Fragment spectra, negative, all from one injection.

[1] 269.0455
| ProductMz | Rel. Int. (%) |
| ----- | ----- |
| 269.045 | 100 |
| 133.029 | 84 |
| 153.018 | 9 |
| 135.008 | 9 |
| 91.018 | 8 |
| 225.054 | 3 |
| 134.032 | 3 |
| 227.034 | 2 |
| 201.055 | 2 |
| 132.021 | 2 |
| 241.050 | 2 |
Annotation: Tentative composition C15H9O5-. The call may need more than this one scan. CE 27.5.

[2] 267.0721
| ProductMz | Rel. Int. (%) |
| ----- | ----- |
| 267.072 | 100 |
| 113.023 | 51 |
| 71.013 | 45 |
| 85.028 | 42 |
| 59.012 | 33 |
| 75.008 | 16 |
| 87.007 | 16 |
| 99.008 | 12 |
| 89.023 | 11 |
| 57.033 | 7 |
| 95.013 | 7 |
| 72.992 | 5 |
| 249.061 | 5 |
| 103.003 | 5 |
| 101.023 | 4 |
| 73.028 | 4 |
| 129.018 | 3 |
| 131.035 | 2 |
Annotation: Tentative composition C9H15O9-. The call may need more than this one scan. CE 27.5.

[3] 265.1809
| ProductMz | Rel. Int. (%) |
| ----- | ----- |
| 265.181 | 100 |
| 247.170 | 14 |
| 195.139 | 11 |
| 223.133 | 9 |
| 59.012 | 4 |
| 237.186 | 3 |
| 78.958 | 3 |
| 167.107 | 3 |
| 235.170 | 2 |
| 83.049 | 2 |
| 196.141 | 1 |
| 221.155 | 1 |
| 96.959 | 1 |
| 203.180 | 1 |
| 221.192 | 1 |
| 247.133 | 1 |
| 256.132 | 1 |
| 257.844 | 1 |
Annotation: Tentatively the lipid FA 16:3;O (C16H26O3, [M-H]-). Estimated probability 0.50. CE 27.5.
Peak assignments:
  167.107 C10H15O2- loss of C6H10O
  195.139 C12H19O2- loss of C4H6O
  203.180 C15H23- loss of CH2O3
  221.155 C14H21O2- loss of C2H4O
  221.192 C15H25O- loss of CO2
  235.170 C15H23O2- loss of CH2O
  237.186 C15H25O2- loss of CO
  247.170 C16H23O2- loss of H2O
  265.181 C16H25O3- (precursor)

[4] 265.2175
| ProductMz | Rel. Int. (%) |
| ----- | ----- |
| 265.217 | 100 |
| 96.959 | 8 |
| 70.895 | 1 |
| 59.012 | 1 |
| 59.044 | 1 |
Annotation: Tentative composition C17H29O2-. CE 27.5.

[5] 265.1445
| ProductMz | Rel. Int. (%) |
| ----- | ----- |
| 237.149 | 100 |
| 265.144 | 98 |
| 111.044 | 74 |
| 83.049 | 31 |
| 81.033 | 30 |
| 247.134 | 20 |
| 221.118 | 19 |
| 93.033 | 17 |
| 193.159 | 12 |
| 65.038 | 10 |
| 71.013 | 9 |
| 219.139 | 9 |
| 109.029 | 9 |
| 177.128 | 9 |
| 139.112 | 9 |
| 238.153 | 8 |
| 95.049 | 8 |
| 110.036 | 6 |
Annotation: Losses from the precursor: H2O to 247.134, CO to 237.149. CE 27.5.

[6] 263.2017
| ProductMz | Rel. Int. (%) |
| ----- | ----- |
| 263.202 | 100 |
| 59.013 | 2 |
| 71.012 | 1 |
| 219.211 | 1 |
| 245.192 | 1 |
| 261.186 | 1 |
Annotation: Composition C17H27O2-; not identified further. CE 27.5.

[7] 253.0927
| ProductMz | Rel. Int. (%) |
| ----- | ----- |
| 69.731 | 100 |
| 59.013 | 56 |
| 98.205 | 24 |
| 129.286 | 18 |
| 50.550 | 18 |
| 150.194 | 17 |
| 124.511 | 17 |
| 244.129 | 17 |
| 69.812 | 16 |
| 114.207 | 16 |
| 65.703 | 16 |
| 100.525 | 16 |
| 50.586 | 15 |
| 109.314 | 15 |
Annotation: Ion C9H17O8-, likely [M-H]- of C9H18O8; structure open. Much of the strong signal is not assigned to this ion. CE 27.5.

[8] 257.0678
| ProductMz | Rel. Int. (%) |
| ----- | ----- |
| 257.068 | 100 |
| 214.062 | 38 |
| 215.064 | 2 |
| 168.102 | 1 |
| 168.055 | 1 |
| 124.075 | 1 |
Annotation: Ion C12H9N4O3-, likely [M-H]- of C12H10N4O3; structure open. Estimated probability 0.89. CE 27.5.
Peak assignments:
  214.062 C11H8N3O2- loss of HNCO
  257.068 C12H9N4O3- (precursor)

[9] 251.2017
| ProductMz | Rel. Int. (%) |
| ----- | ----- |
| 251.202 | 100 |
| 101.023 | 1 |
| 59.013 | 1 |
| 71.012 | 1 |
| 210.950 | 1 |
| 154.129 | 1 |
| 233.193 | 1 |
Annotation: Tentative composition C16H27O2-. CE 27.5.

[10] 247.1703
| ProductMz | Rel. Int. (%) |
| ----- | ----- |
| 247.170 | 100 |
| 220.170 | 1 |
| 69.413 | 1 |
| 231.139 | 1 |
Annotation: Ion C16H23O2-, likely [M-H]- of C16H24O2; structure open. CE 27.5.

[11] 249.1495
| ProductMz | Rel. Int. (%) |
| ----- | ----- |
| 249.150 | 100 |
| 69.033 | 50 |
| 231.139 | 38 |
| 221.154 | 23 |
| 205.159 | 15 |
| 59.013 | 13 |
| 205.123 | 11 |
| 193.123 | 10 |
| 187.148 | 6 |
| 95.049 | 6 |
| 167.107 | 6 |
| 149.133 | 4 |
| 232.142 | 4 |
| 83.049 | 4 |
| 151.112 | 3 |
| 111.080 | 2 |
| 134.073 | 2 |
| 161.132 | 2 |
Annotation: Tentative composition C15H21O3-. The call may need more than this one scan. Estimated probability 0.78. CE 27.5.
Peak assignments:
  95.049 C6H7O- loss of C9H14O2
  149.133 C11H17- loss of C4H4O3
  151.112 C10H15O- loss of C5H6O2
  167.107 C10H15O2- loss of C5H6O
  187.148 C14H19- loss of CH2O3
  193.123 C12H17O2- loss of C3H4O
  205.123 C13H17O2- loss of C2H4O
  205.159 C14H21O- loss of CO2
  221.154 C14H21O2- loss of CO
  231.139 C15H19O2- loss of H2O
  249.150 C15H21O3- (precursor)

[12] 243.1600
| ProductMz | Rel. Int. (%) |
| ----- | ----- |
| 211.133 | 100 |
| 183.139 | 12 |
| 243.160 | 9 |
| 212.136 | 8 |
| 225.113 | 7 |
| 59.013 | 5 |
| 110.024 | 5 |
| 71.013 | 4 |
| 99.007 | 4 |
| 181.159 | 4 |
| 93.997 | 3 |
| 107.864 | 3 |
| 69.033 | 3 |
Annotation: Losses from the precursor: CH4O to 211.133, C2H4O2 to 183.139. Ranked ion formulas (unconfirmed): C13H23O4- (29% of fragment height). CE 27.5.

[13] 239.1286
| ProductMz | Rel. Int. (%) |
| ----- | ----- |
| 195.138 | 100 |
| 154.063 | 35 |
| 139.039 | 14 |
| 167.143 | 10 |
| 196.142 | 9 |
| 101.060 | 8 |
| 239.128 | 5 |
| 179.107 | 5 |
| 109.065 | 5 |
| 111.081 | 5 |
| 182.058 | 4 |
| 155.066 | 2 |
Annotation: Tentative composition C13H19O4-. The call may need more than this one scan. Estimated probability 0.68. CE 27.5.
Peak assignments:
  167.143 C11H19O- loss of C2O3
  179.107 C11H15O2- loss of C2H4O2
  195.138 C12H19O2- loss of CO2
  239.128 C13H19O4- (precursor)

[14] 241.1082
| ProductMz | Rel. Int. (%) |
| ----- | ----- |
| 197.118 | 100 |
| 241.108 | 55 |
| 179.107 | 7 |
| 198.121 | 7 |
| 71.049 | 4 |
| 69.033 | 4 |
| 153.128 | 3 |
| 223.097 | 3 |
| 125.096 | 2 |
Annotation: Tentative composition C12H17O5-. The call may need more than this one scan. Estimated probability 0.83. CE 27.5.
Peak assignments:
  179.107 C11H15O2- loss of CH2O3
  197.118 C11H17O3- loss of CO2
  241.108 C12H17O5- (precursor)

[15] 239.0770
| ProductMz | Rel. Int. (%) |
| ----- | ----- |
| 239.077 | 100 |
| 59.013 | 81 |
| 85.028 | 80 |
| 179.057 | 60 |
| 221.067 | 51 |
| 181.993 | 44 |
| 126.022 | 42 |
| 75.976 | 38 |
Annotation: Composition C8H15O8-; not identified further. CE 27.5.

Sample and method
Source given for the study: Albizia julibrissin
Mass spectrometer: Q Exactive
Study: Reference metabolome of Albizia julibrissin, several tissues, redundant spectra removed
